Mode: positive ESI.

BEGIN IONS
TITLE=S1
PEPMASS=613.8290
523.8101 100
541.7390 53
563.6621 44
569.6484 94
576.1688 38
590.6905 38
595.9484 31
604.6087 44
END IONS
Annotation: Likely inorganic or metal-containing ion. (p = 0.65) The spectrum may be mixed. It comes off at 106.5 min. Energy setting: 35.

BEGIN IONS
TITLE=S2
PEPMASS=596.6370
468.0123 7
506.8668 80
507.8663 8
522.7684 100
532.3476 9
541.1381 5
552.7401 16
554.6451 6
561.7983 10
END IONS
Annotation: Likely inorganic or metal-containing ion. (p = 0.65). It comes off at 106.4 min. Energy setting: 35.

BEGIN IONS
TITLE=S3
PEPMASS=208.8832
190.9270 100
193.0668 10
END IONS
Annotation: Likely inorganic or metal-containing ion. (p = 0.65) The spectrum may be mixed. It comes off at 106.1 min. Energy setting: 35.

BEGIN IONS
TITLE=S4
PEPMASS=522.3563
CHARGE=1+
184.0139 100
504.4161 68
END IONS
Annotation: Ion formula probably C26H53NO7P+. Likely class: Glycerophospholipids. This scan alone may not settle the call. (p = 0.77). It comes off at 90.0 min. Energy setting: 35.

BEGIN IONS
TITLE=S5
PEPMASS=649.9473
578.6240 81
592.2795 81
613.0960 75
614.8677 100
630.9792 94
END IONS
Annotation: Likely inorganic or metal-containing ion. (p = 0.65). It comes off at 106.6 min. Energy setting: 35.

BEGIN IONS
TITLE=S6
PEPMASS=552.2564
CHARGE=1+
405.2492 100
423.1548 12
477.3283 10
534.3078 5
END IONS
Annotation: Formula candidates: C29H39NNaO8+ (54% of fragment height). It comes off at 79.4 min. Energy setting: 35.

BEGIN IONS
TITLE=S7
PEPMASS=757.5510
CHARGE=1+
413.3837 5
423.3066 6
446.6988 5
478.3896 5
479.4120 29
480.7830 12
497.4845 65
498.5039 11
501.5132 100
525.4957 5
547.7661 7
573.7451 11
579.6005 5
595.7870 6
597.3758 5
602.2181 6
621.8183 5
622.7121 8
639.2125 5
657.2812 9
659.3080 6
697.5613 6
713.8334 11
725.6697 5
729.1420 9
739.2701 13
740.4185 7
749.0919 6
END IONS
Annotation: Formula candidates: C41H78N2O8P+ (44% of fragment height). It comes off at 86.7 min. Energy setting: 35.

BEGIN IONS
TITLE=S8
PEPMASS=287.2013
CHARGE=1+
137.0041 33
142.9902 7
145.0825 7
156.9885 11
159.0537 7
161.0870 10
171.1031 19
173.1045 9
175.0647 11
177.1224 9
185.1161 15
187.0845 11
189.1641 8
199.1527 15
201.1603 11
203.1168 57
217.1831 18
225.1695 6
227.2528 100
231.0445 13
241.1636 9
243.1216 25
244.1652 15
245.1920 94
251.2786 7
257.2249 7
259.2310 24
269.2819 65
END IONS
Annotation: Precursor loses C2H2O to 245.1920. It comes off at 94.1 min. Energy setting: 35.

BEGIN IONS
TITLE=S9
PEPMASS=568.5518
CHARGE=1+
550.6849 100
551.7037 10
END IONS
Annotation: Likely inorganic or metal-containing ion. (p = 0.65). It comes off at 104.4 min. Energy setting: 35.

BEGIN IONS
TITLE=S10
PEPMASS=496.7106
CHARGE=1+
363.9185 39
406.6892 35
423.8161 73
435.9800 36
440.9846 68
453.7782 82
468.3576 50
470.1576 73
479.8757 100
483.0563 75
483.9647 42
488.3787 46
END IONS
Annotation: Likely inorganic or metal-containing ion. (p = 0.65). It comes off at 105.9 min. Energy setting: 35.

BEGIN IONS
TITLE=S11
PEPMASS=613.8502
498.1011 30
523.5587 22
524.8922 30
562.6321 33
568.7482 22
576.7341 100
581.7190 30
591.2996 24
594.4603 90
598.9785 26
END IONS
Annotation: Likely inorganic or metal-containing ion. (p = 0.65). It comes off at 106.3 min. Energy setting: 35.

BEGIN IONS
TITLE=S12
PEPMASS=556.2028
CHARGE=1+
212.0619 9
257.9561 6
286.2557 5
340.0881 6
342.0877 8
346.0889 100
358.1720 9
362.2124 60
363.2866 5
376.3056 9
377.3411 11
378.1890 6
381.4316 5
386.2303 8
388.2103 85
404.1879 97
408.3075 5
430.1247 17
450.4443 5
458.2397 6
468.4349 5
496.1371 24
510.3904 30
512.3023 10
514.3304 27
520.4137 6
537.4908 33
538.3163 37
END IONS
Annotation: Formula candidates: C25H34NO13+ (57% of fragment height). The first would be C25H30O13 as [M+NH4]+. Under C25H34NO13+: fragment formulas: 388.2103 C22H30NO5+, 358.1720 C13H28NO10+, 340.0881 C11H18NO11+. It comes off at 80.9 min. Energy setting: 35.

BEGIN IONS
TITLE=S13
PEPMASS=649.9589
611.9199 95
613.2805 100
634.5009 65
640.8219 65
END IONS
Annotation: Likely inorganic or metal-containing ion. (p = 0.65) The spectrum may be mixed. It comes off at 106.3 min. Energy setting: 35.

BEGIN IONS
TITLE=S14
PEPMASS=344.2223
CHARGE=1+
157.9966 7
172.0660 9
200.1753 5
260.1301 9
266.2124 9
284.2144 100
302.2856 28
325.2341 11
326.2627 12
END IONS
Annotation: Formula candidates: C21H30NO3+ (30% of fragment height). It comes off at 83.3 min. Energy setting: 35.

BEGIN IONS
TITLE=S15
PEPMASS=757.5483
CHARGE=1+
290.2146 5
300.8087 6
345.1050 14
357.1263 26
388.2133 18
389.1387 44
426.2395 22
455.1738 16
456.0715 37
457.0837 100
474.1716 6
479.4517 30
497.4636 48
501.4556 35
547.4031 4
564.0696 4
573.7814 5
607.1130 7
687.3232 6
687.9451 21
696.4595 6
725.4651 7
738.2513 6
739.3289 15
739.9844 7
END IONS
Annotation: Ion formula probably C41H78N2O8P+. It comes off at 86.0 min. Energy setting: 35.

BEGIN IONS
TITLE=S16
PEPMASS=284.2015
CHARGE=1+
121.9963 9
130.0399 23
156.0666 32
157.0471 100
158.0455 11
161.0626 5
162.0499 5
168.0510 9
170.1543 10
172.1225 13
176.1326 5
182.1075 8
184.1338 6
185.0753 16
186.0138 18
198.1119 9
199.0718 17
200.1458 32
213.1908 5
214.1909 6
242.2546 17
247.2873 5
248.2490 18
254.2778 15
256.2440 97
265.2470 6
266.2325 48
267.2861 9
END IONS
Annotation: Not annotated. It comes off at 89.5 min. Energy setting: 35.

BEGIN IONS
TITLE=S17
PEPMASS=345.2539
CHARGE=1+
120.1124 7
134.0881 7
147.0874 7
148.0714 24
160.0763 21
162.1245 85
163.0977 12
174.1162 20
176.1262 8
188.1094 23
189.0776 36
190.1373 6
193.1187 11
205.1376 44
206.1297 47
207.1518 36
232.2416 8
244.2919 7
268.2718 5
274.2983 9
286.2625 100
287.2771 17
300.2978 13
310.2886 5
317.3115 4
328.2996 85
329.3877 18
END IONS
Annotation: Unassigned. It comes off at 84.5 min. Energy setting: 35.

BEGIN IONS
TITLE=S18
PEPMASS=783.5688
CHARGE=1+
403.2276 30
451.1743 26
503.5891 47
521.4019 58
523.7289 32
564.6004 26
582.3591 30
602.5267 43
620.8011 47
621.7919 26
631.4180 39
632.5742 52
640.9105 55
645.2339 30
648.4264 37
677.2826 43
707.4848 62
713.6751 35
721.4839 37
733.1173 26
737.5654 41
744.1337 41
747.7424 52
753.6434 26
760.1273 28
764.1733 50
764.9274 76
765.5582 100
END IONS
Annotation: Precursor loses H2O to 765.5582, CH2O2 to 737.5654. It comes off at 92.0 min. Energy setting: 35.

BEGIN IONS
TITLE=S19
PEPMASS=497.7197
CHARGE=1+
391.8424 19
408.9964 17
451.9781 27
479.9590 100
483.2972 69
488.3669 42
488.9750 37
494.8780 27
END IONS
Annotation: Likely inorganic or metal-containing ion. (p = 0.65). It comes off at 106.1 min. Energy setting: 35.

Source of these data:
Listed for the study as a whole: Petroselinum crispum, blank sample
Instrument: LTQ-FT (Thermo Fisher Scientific)
Sample metadata: treatment: cultivation shelf grown, 34S labeled; cultivar: Paramount; tissue: root
Study: LC-MS analysis of parsley
